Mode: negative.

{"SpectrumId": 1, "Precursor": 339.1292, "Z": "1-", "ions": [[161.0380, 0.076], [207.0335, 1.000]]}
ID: Ion formula probably C13H23O10-. A better scan would help confirm this. Some main peaks are unassigned, so the spectrum may be mixed. RT = 21.8 min CE 35.

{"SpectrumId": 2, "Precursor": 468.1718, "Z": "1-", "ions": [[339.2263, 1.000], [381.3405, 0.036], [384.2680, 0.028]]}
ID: Candidate ion formulas, none certain: C19H34NO8S2-, score 0.09. RT = 22.0 min CE 35.

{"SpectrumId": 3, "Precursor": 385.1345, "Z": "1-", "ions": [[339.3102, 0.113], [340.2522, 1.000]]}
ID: Ion formula probably C14H25O12-. This ion alone may not settle the call. Some main peaks are unassigned, so the spectrum may be mixed. RT = 23.3 min CE 35.

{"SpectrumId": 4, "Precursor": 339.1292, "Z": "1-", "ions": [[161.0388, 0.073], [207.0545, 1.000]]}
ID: Ion formula probably C13H23O10-. A better scan would help confirm this. Some main peaks are unassigned, so the spectrum may be mixed. RT = 21.7 min CE 35.

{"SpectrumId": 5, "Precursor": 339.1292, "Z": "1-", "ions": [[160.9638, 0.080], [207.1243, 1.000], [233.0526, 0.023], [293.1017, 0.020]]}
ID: Candidate ion formulas, none certain: C13H23O10-, score 0.77. RT = 21.8 min CE 35.

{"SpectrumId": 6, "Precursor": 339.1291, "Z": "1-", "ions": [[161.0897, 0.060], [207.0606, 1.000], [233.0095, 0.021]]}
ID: Ion formula probably C13H23O10-. A better scan would help confirm this. Some main peaks are unassigned, so the spectrum may be mixed. RT = 21.7 min CE 35.

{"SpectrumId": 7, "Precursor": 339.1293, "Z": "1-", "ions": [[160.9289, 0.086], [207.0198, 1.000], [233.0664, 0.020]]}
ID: Ion formula probably C13H23O10-. A better scan would help confirm this. Some main peaks are unassigned, so the spectrum may be mixed. RT = 21.5 min CE 35.

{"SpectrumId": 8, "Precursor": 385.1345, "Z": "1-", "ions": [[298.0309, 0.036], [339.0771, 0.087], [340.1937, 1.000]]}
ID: Ion formula probably C14H25O12-. This ion alone may not settle the call. Some main peaks are unassigned, so the spectrum may be mixed. RT = 23.2 min CE 35.

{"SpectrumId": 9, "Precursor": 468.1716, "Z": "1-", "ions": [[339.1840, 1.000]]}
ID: Candidate ion formulas, none certain: C19H34NO8S2-, score 0.14. RT = 21.7 min CE 35.

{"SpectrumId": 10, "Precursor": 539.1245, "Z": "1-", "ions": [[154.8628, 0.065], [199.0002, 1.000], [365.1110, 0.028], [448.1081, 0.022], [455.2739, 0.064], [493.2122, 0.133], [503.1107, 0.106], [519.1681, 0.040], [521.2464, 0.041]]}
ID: Candidate ion formulas, none certain: C14H28N4O16P-, score 0.13. RT = 21.8 min CE 35.

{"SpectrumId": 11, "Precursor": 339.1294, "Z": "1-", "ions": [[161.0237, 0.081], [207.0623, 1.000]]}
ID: Ion formula probably C13H23O10-. A better scan would help confirm this. Some main peaks are unassigned, so the spectrum may be mixed. RT = 21.4 min CE 35.

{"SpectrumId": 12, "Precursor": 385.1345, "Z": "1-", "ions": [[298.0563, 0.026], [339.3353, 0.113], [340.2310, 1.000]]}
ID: Ion formula probably C14H25O12-. This ion alone may not settle the call. Some main peaks are unassigned, so the spectrum may be mixed. RT = 23.2 min CE 35.

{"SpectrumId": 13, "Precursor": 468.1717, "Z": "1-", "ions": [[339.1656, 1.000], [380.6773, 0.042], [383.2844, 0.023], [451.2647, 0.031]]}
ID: Candidate ion formulas, none certain: C18H30NO13-, score 0.84. RT = 21.9 min CE 35.

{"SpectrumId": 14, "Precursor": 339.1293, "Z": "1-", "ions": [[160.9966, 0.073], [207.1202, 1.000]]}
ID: Ion formula probably C13H23O10-. A better scan would help confirm this. Some main peaks are unassigned, so the spectrum may be mixed. RT = 21.5 min CE 35.

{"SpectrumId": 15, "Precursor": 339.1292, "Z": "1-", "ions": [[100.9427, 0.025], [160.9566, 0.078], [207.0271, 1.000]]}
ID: Ion formula probably C13H23O10-. A better scan would help confirm this. Some main peaks are unassigned, so the spectrum may be mixed. RT = 21.6 min CE 35.

{"SpectrumId": 16, "Precursor": 339.1293, "Z": "1-", "ions": [[101.0283, 0.020], [161.0602, 0.090, "C10H9O2-"], [207.0501, 1.000, "C7H11O7-"]]}
ID: Ion formula probably C13H23O10-. A better scan would help confirm this. RT = 21.6 min CE 35.

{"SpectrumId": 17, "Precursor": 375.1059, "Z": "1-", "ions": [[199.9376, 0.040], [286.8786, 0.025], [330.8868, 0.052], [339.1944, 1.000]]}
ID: Ion formula probably C13H24ClO10-. This ion alone may not settle the call. Some main peaks are unassigned, so the spectrum may be mixed. RT = 23.3 min CE 35.

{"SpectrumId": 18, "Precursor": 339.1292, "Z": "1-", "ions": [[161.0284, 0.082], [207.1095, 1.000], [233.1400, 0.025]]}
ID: Ion formula probably C13H23O10-. A better scan would help confirm this. RT = 21.6 min CE 35.

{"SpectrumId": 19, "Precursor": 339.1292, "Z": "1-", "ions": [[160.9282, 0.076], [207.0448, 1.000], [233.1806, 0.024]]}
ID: Ion formula probably C13H23O10-. A better scan would help confirm this. Some main peaks are unassigned, so the spectrum may be mixed. RT = 21.7 min CE 35.

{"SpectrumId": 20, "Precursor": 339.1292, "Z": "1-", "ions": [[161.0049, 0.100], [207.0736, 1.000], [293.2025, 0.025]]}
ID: Ion formula probably C13H23O10-. A better scan would help confirm this. RT = 21.7 min CE 35.

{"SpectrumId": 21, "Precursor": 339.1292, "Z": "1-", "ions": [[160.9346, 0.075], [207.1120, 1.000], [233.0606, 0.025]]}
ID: Ion formula probably C13H23O10-. A better scan would help confirm this. Some main peaks are unassigned, so the spectrum may be mixed. RT = 21.5 min CE 35.

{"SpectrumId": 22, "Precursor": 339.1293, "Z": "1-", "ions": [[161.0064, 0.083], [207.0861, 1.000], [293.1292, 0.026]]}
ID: Ion formula probably C13H23O10-. A better scan would help confirm this. RT = 21.5 min CE 35.

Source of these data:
Listed for the study as a whole: Petroselinum crispum, blank sample
Instrument: LTQ-FT (Thermo Fisher Scientific)
Sample: treatment: cultivation shelf grown; cultivar: Paramount; organism: Petroselinum crispum; tissue: root
Dataset: LC-MS analysis of parsley
Repository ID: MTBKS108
